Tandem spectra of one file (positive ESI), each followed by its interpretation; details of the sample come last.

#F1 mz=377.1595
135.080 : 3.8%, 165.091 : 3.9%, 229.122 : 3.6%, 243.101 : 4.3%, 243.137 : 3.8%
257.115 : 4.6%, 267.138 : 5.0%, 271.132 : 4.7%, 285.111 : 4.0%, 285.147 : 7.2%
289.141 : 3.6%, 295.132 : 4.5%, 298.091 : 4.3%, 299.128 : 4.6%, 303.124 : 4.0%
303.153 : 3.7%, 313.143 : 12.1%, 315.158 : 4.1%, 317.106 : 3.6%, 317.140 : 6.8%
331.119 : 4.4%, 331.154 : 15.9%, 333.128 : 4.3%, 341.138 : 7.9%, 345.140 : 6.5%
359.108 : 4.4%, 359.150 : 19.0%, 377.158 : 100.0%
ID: Likely formula C20H24O7 ([M+H]+, ion C20H25O7+). tR 4.6 min.

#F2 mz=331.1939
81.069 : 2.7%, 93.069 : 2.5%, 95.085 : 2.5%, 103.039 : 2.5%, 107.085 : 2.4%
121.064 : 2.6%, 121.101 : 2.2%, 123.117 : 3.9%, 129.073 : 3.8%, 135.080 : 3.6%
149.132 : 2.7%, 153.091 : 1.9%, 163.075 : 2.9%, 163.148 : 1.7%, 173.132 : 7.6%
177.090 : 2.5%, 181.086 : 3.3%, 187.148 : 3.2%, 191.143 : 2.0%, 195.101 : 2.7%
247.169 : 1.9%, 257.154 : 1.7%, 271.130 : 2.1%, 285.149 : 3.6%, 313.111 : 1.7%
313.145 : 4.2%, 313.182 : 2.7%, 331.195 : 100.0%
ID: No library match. Formula: undetermined. Mass differences fit H2O to 313.182. By mass alone: 173.132 C13H17+, 163.148 C12H19+, 153.091 C9H13O2+, 149.132 C11H17+, 123.117 C9H15+, 121.101 C9H13+, 121.064 C8H9O+, 107.085 C8H11+, 103.039 C4H7O3+, 95.085 C7H11+, 93.069 C7H9+, 81.069 C6H9+. tR 4.6 min.

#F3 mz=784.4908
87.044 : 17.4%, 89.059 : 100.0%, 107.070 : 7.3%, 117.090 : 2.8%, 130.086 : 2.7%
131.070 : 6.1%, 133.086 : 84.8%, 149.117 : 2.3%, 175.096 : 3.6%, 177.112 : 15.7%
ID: [M+NH4]+ of C34H70O18, probably HO-PEG17-OH, OCCOCCOCCOCCOCCOCCOCCOCCOCCOCCOCCOCCOCCOCCOCCOCCOCCO. tR 4.6 min.
Peaks: 87.044 C4H7O2+; 89.059 C4H9O2+ from *CCOCCO; 107.070 C4H11O3+ from *OCCOCCO; 131.070 C6H11O3+; 133.086 C6H13O3+ from *CCOCCOCCO; 177.112 C8H17O4+ from *CCOCCOCCOCCO
Structure candidates for C34H70O18 [M+NH4]+, most likely first: HO-PEG17-OH, OCCOCCOCCOCCOCCOCCOCCOCCOCCOCCOCCOCCOCCOCCOCCOCCOCCO (0.87); other (0.13)

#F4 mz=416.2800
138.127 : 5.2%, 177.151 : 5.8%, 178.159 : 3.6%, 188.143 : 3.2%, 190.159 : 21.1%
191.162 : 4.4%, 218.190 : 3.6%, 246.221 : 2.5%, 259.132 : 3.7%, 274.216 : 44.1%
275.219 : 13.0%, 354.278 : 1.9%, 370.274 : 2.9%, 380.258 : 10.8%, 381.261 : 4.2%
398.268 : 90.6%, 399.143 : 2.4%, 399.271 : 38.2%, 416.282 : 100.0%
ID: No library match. Formula: undetermined. Mass differences fit H2O to 398.268, 2 H2O to 380.258. By mass alone: 138.127 C9H16N+. tR 4.7 min.

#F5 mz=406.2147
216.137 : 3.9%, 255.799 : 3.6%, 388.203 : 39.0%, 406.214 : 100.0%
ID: Ion formula probably C23H33ClNO3+. tR 4.7 min.
Peaks: 216.137 C14H18NO+; 388.203 C23H31ClNO2+; 406.214 C23H33ClNO3+ precursor
Structure candidates for C23H32ClNO3 [M+H]+, most likely first: halichlorine, CC1C=CC(O)C=C(Cl)CCOC(=O)C2=CCC3CCCC4(CCCC14)N3C2 (0.41); other (0.59)

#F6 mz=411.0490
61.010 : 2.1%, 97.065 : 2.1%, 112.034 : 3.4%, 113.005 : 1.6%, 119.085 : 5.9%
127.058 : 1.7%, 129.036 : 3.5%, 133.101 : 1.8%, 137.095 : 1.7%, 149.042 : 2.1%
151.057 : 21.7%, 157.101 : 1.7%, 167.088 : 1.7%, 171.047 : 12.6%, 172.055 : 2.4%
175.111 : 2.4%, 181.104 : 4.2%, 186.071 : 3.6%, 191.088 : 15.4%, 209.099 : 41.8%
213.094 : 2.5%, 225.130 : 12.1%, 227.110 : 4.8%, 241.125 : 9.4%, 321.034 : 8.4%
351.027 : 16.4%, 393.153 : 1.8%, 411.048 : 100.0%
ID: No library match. Ranked ion formulas (unconfirmed): C16H20BrN4O2S+ (85% of fragment height); C19H20ClO4S2+ (85% of fragment height). Mass differences fit C2H4O2 to 351.027. By mass alone: 119.085 C9H11+. tR 4.7 min.

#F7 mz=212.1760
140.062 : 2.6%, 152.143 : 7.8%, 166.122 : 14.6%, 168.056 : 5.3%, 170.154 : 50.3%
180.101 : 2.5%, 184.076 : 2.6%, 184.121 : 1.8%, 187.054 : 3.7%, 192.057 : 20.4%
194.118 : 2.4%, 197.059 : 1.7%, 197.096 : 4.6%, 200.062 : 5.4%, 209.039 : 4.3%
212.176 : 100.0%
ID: Ion formula probably C11H22N3O+. tR 4.7 min.
Peaks: 152.143 C10H18N+; 166.122 C10H16NO+; 170.154 C10H20NO+; 212.176 C11H22N3O+ precursor

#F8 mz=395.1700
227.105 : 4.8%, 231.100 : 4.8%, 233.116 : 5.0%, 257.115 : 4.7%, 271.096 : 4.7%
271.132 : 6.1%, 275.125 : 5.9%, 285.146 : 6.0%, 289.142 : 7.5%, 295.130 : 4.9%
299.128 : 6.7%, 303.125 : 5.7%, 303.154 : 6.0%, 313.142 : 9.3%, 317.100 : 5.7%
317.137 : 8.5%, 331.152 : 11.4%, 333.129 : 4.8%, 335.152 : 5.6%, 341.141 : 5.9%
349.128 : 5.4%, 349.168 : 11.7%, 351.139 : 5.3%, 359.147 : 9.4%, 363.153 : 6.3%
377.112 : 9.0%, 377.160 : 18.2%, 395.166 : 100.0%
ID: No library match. Formula: undetermined. Mass differences fit 2 H2O to 359.147, CH2O2 + H2O to 331.152, C6H10O5 to 233.116. tR 4.7 min.

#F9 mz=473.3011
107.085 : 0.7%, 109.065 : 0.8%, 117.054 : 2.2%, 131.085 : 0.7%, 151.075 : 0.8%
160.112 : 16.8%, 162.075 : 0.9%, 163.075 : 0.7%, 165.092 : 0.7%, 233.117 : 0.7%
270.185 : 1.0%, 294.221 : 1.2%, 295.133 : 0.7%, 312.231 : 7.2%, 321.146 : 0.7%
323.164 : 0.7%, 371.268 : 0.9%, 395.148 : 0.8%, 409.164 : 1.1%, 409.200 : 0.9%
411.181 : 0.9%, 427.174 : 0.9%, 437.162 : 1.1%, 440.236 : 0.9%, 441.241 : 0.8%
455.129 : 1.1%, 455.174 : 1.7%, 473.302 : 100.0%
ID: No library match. Ranked ion formulas (unconfirmed): C27H41N2O5+ (60% of fragment height). By mass alone: 162.075 C6H12NO4+, 160.112 C11H14N+, 117.054 C5H9O3+. tR 4.7 min.

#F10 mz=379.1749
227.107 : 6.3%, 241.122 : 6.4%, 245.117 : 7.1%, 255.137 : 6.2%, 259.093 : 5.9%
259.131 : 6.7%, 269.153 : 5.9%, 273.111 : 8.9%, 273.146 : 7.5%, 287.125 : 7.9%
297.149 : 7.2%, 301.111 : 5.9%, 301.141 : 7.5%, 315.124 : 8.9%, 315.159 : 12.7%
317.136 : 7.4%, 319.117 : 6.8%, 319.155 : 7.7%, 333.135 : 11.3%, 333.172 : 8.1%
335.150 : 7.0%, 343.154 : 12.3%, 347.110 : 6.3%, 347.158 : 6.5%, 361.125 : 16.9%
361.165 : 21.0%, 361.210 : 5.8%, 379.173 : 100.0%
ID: Composition C20H27O7+; not identified further. A better scan would help confirm this. tR 4.8 min.

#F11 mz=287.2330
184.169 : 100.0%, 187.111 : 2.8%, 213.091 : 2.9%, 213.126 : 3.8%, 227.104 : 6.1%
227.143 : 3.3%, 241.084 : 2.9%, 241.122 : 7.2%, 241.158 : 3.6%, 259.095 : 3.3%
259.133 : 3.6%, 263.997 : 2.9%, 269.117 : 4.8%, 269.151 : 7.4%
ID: Ion formula probably C15H31N2O3+. Class: Carboxylic acids and derivatives. tR 4.8 min.
Peaks: 184.169 C11H22NO+
Structure candidates for C15H30N2O3 [M+H]+, most likely first: carboxymethyl-dimethyl-[3-(octanoylamino)propyl]azanium, CCCCCCCC(=O)NCCC[N+](C)(C)CC(=O)[O-] (0.49); other (0.51)

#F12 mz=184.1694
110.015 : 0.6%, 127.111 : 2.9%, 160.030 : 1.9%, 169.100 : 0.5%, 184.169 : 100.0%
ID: Composition C11H22NO+; not identified further. tR 4.8 min.

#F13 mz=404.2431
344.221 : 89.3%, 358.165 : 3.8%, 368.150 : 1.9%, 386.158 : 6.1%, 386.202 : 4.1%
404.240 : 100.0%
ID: Composition C23H34NO5+; not identified further. A better scan would help confirm this. tR 4.9 min.
Peaks: 344.221 C21H30NO3+; 404.240 C23H34NO5+ precursor

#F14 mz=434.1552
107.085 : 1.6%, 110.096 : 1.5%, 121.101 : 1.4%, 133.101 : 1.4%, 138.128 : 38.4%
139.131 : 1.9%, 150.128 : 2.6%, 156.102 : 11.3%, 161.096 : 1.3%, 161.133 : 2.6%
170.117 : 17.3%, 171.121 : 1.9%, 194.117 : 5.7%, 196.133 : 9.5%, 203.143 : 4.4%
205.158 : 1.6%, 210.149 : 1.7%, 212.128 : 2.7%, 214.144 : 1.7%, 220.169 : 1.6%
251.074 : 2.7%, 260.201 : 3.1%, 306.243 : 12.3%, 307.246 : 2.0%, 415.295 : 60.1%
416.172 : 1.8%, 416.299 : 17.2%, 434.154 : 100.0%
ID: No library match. Formula: undetermined. By mass alone: 170.117 C9H16NO2+, 156.102 C8H14NO2+, 138.128 C9H16N+. tR 4.9 min.

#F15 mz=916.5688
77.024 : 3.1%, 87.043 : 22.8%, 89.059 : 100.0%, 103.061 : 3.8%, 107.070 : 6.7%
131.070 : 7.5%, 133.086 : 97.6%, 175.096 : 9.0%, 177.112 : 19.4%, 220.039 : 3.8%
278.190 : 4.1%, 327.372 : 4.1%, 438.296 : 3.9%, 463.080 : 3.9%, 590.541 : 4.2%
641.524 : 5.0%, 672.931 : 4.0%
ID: [M+NH4]+ of C40H82O21, probably OCCOCCOCCOCCOCCOCCOCCOCCOCCOCCOCCOCCOCCOCCOCCOCCOCCOCCOCCOCCO. Class: Organooxygen compounds. tR 4.9 min.
Peaks: 87.043 C4H7O2+; 89.059 C4H9O2+ from *CCOCCO; 107.070 C4H11O3+ from *OCCOCCO; 131.070 C6H11O3+; 133.086 C6H13O3+ from *CCOCCOCCO; 175.096 C8H15O4+; 177.112 C8H17O4+ from *CCOCCOCCOCCO; 278.190 C20H24N+
Structure candidates for C40H82O21 [M+NH4]+, most likely first: OCCOCCOCCOCCOCCOCCOCCOCCOCCOCCOCCOCCOCCOCCOCCOCCOCCOCCOCCOCCO (0.76); other (0.24)

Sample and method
Source given for the study: environmental samples
Instrument: LTQ Orbitrap Elite
Sample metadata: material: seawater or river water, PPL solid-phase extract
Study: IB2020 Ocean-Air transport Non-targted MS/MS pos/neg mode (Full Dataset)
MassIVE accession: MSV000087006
